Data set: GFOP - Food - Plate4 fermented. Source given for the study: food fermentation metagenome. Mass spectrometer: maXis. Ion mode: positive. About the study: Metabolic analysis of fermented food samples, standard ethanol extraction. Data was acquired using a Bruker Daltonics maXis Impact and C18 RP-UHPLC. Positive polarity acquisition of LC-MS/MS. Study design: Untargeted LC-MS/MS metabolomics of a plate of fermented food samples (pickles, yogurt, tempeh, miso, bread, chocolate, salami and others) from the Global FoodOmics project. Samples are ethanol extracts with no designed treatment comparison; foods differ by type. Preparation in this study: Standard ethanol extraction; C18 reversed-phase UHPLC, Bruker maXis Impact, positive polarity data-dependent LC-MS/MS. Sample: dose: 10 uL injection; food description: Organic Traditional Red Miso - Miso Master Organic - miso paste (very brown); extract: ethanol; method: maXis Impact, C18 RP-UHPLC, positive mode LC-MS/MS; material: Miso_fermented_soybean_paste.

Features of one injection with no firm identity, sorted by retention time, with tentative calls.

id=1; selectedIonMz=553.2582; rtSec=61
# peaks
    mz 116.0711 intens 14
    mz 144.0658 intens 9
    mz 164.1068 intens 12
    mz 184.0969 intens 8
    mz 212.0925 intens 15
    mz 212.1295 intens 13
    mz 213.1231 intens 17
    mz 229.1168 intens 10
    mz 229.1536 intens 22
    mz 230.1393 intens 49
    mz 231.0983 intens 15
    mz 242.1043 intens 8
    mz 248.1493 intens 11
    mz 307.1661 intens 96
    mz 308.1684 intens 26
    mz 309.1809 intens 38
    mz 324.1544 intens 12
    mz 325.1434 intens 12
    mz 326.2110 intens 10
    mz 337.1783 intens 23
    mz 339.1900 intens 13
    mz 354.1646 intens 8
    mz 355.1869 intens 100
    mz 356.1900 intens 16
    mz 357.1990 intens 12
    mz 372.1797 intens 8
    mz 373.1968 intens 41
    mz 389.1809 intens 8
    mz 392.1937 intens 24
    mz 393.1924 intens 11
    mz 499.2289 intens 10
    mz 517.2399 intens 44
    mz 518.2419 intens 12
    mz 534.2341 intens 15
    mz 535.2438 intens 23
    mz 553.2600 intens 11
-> By mass alone: 144.0658 C6H10NO3+, 116.0711 C5H10NO2+. No confident formula. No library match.

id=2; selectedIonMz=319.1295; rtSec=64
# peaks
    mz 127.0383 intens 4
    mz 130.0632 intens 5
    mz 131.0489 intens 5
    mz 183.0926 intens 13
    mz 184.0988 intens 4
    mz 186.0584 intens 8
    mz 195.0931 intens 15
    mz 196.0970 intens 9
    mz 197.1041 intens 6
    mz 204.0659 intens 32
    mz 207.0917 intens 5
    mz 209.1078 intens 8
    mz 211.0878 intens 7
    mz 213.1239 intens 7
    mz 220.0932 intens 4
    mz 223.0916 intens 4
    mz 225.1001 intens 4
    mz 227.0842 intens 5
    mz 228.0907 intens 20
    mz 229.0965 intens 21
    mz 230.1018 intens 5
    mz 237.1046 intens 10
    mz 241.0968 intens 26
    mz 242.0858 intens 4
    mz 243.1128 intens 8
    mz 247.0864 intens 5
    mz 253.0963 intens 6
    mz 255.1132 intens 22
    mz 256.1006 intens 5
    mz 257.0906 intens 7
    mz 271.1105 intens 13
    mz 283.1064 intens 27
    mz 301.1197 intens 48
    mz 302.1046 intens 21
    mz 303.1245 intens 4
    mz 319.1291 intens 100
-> Best ion formula, uncertain: C16H19N2O5+. (p = 0.84).
Peaks: 319.1291 precursor | 301.1197 C16H17N2O4+ loss of H2O | 255.1132 C15H15N2O2+ loss of CH2O2 + H2O | 247.0864 C16H11N2O+ loss of H8O4 | 243.1128 C14H15N2O2+ loss of C2H4O3 | 228.0907 C13H12N2O2+• | 211.0878 C13H11N2O+ loss of C3H8O4 | 209.1078 C14H13N2+ loss of C2H6O5 | 207.0917 C14H11N2+ loss of C2H8O5 | 204.0659 C11H10NO3+ loss of C5H9NO2 | 196.0970 C10H14NO3+ loss of C6H5NO2 | 195.0931 C13H11N2+ loss of C3H8O5 | 183.0926 C12H11N2+ loss of C4H8O5 | 131.0489 C9H7O+ loss of C7H12N2O4

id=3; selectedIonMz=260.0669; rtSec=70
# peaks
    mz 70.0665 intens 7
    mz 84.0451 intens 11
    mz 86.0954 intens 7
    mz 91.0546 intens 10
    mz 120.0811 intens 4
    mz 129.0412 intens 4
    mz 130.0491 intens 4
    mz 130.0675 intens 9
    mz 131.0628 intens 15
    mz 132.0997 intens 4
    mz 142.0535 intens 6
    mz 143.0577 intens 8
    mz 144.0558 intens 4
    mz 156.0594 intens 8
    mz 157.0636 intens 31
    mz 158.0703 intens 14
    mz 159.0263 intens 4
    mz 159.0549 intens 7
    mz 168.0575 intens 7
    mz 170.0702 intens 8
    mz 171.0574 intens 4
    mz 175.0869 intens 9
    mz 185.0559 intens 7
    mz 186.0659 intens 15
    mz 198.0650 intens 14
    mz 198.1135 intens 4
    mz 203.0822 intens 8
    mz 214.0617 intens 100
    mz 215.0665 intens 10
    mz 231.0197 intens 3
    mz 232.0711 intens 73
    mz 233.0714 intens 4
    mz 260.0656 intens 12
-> Precursor loses CO to 232.0711, CH2O2 to 214.0617, C2H2O3 to 186.0659. By mass alone: 91.0546 C7H7+, 84.0451 C4H6NO+. No confident formula. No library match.

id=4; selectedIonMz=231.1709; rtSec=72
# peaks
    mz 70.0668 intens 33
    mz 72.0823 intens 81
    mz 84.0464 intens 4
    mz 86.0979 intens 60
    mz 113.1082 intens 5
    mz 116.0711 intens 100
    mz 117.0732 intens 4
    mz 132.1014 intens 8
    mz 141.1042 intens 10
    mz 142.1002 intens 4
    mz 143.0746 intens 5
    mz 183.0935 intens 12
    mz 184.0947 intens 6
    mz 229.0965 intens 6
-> Best ion formula, uncertain: C11H23N2O3+. This spectrum alone may not be enough to confirm it.

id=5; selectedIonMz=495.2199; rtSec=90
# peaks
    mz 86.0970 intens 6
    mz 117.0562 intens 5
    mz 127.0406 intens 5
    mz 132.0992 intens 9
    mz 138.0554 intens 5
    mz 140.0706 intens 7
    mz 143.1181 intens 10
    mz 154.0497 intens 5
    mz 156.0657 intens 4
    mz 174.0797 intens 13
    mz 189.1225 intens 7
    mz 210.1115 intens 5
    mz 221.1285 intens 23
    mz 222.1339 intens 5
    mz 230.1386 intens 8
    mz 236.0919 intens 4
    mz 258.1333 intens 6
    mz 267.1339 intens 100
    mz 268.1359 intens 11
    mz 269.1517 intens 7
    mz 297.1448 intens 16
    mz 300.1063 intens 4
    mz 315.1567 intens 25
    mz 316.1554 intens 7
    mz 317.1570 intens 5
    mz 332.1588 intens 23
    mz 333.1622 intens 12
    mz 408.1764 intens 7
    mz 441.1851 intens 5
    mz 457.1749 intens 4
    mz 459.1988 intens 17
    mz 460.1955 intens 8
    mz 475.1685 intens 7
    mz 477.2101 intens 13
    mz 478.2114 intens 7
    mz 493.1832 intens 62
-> C20H35N2O12+; most likely C20H34N2O12 as [M+H]+. No structure assigned. (p = 0.76).
Peaks: 477.2101 C20H33N2O11+ loss of H2O | 459.1988 C20H31N2O10+ loss of 2 H2O | 332.1588 C14H24N2O7+• | 317.1570 C10H25N2O9+ loss of C10H10O3 | 316.1554 C18H22NO4+ loss of C2H13NO8 | 315.1567 C14H23N2O6+ loss of C6H12O6 | 297.1448 C14H21N2O5+ loss of C6H14O7 | 267.1339 C13H19N2O4+ | 236.0919 C12H14NO4+ | 230.1386 C11H20NO4+ | 221.1285 C12H17N2O2+ | 174.0797 C10H10N2O+• | 156.0657 C7H10NO3+ | 154.0497 C7H8NO3+ | 143.1181 C7H15N2O+ | 140.0706 C7H10NO2+ | 138.0554 C7H8NO2+ | 86.0970 C5H12N+

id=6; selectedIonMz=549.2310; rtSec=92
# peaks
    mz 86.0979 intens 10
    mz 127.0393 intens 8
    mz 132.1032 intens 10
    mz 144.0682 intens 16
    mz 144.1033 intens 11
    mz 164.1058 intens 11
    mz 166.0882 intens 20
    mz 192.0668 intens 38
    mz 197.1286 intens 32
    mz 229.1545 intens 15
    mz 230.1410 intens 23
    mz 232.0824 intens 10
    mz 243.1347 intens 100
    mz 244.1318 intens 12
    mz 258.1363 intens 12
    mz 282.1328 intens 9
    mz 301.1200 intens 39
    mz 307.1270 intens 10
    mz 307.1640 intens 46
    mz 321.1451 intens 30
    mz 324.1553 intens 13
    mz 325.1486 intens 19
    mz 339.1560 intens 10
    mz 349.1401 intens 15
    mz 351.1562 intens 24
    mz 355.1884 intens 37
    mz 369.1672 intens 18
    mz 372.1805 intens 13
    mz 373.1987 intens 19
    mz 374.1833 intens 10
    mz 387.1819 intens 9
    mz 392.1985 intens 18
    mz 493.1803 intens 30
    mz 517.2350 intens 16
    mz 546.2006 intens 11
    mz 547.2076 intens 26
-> Precursor loses C6H8O6 to 373.1987, C6H12O6 to 369.1672. By mass alone: 127.0393 C6H7O3+. No confident formula. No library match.

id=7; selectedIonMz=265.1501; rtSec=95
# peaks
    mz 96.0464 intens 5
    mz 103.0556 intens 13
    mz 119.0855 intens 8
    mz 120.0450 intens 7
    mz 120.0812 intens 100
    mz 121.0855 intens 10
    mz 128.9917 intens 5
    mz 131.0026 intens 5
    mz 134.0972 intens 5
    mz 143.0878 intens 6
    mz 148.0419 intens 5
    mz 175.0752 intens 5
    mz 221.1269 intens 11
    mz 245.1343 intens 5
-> By mass alone: 134.0972 C9H12N+, 120.0812 C8H10N+. No confident formula. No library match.

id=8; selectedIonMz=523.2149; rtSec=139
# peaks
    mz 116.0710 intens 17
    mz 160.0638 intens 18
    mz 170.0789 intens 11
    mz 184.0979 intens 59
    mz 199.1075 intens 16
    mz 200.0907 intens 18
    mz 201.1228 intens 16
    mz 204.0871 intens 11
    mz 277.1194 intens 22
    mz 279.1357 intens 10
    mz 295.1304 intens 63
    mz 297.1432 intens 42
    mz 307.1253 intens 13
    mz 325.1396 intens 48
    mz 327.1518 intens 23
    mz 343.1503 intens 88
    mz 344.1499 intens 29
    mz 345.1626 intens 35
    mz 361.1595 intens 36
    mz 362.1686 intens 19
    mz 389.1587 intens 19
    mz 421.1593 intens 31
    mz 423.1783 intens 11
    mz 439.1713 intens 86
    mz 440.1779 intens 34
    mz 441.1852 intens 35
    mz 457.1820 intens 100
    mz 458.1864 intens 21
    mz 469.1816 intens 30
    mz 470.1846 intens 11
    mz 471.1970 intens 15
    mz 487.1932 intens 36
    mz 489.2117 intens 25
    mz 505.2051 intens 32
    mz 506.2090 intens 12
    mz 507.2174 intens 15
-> Precursor loses H2O to 505.2051, 2 H2O to 487.1932, C6H12O6 to 343.1503, C12H20O10 to 199.1075. By mass alone: 116.0710 C5H10NO2+. No confident formula. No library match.
